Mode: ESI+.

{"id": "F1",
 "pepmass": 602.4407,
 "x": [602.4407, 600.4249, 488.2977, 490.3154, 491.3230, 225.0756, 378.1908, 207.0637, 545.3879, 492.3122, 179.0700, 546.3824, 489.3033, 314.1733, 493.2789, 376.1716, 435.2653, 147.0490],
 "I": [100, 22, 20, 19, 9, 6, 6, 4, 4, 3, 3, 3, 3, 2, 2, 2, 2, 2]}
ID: Tentative composition C34H61NNaO6+. A better scan would help confirm this. Retention time: 10.3 min.
Fragment ions: 179.0700 = C10H11O3+; 225.0756 = C11H13O5+; 376.1716 = C18H27NNaO6+; 488.2977 = C26H43NNaO6+; 490.3154 = C26H45NNaO6+; 602.4407 = C34H61NNaO6+ precursor

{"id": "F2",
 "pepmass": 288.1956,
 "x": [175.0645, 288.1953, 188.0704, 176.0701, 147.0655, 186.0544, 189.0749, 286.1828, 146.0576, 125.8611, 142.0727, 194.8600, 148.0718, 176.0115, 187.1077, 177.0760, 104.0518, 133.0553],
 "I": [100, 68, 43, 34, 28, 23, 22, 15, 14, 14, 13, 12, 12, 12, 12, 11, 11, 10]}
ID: Ion formula C18H26NO2+; adduct and structure open. Retention time: 9.5 min.

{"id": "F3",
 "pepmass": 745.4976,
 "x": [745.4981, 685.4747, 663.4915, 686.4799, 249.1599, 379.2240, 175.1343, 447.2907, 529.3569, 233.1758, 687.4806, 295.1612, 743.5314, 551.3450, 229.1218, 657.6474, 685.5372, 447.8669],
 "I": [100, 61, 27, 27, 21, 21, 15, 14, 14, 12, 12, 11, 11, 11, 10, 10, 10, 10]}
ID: Tentative composition C38H75NaO10P+. Retention time: 9.7 min.
Fragment ions: 229.1218 = C15H17O2+; 233.1758 = C12H25O4+; 529.3569 = C27H55NaO6P+; 685.4747 = C36H71NaO8P+ loss of C2H4O2; 745.4981 = C38H75NaO10P+ precursor

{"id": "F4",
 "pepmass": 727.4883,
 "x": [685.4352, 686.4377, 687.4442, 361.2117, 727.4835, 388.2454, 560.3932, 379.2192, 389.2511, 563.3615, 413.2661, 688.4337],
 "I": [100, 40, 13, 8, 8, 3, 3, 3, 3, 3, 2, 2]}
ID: Tentative composition C38H73NaO9P+. This ion alone may not settle the call. Retention time: 9.8 min.
Fragment ions: 685.4352 = C35H67NaO9P+ loss of C3H6; 727.4835 = C38H73NaO9P+ precursor

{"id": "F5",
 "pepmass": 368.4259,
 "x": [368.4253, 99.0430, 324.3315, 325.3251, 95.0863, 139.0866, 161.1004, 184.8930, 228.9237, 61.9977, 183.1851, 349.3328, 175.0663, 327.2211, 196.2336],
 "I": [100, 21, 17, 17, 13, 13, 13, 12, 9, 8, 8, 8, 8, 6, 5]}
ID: Tentative composition C25H54N+. A better scan would help confirm this. Retention time: 9.9 min.

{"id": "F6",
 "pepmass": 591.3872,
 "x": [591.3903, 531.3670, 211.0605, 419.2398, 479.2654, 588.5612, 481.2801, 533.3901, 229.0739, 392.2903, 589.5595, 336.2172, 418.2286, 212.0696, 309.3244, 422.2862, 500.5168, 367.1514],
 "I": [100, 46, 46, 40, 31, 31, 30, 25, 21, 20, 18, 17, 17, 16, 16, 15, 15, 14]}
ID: Neutral losses: C2H4O2 to 531.3670. No confident formula. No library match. Retention time: 10.3 min.

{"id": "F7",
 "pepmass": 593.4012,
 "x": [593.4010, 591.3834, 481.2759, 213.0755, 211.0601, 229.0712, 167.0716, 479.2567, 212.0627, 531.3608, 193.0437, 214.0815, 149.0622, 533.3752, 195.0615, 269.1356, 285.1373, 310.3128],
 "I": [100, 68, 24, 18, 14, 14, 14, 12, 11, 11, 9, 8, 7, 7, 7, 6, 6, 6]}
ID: Tentative composition C32H58NaO8+. A better scan would help confirm this. Retention time: 10.1 min.

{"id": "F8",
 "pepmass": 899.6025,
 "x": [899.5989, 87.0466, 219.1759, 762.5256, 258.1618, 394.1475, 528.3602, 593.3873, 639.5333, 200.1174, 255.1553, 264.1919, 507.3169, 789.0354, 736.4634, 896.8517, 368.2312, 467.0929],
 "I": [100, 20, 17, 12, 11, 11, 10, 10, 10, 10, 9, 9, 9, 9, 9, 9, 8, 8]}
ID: Tentative composition C56H83O9+. This ion alone may not settle the call. Retention time: 10.2 min.

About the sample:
Organism listed for the study: Homo sapiens
Instrument: maXis
Preparation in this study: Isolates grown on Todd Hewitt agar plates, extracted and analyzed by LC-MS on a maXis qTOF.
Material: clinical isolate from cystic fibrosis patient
Medium: Todd Hewitt agar
Data set: CF Strains Todd Hewitt Agar
Repository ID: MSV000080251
